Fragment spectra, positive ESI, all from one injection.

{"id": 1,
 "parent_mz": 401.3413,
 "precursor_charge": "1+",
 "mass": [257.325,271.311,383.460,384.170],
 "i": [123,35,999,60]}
Ion formula C27H45O2+; adduct and structure open. A better scan would help confirm this. Much of the strong signal is not assigned to this ion. Eluted at 32.4 min.

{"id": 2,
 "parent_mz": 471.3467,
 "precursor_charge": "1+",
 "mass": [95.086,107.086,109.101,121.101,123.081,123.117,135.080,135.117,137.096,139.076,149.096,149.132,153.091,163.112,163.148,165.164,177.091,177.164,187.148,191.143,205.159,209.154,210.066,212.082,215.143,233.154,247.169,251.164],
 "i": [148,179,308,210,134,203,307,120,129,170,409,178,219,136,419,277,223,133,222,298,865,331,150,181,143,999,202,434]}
Likely formula C30H46O4 ([M+H]+, ion C30H47O4+). Eluted at 32.3 min.
Assigned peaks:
251.164 = C15H23O3+
247.169 = C16H23O2+
233.154 = C15H21O2+
215.143 = C15H19O+
209.154 = C13H21O2+
205.159 = C14H21O+
191.143 = C13H19O+
187.148 = C14H19+
177.164 = C13H21+
177.091 = C11H13O2+
165.164 = C12H21+
163.148 = C12H19+
163.112 = C11H15O+
153.091 = C9H13O2+
149.132 = C11H17+
149.096 = C10H13O+
139.076 = C8H11O2+
137.096 = C9H13O+
135.117 = C10H15+
135.080 = C9H11O+
123.117 = C9H15+
123.081 = C8H11O+
121.101 = C9H13+
109.101 = C8H13+
107.086 = C8H11+
95.086 = C7H11+

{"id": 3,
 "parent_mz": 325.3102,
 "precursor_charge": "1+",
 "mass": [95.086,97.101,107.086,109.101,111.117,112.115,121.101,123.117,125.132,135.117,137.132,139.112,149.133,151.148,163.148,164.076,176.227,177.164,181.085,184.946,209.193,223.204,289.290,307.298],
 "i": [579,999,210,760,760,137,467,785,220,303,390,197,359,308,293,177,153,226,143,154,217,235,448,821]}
Likely formula C21H40O2 ([M+H]+, ion C21H41O2+). Likely class: Fatty Acyls. Eluted at 32.0 min.
Assigned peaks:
307.298 = C21H39O+ (H2O lost)
289.290 = C21H37+ (2 H2O lost)
223.204 = C15H27O+ (C6H14O lost)
177.164 = C13H21+ (C8H20O2 lost)
163.148 = C12H19+ (C9H22O2 lost)
151.148 = C11H19+ (C10H22O2 lost)
149.133 = C11H17+ (C10H24O2 lost)
139.112 = C9H15O+ (C12H26O lost)
137.132 = C10H17+ (C11H24O2 lost)
135.117 = C10H15+ (C11H26O2 lost)
125.132 = C9H17+
123.117 = C9H15+
121.101 = C9H13+
111.117 = C8H15+
109.101 = C8H13+
107.086 = C8H11+
97.101 = C7H13+
95.086 = C7H11+

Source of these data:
Species: Homo sapiens
Instrument: LTQ Orbitrap Velos
Method: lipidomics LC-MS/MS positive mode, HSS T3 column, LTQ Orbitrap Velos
Material: primary human airway epithelial cells
Treatment: icMERS-CoV infection
Time: 0 h
Data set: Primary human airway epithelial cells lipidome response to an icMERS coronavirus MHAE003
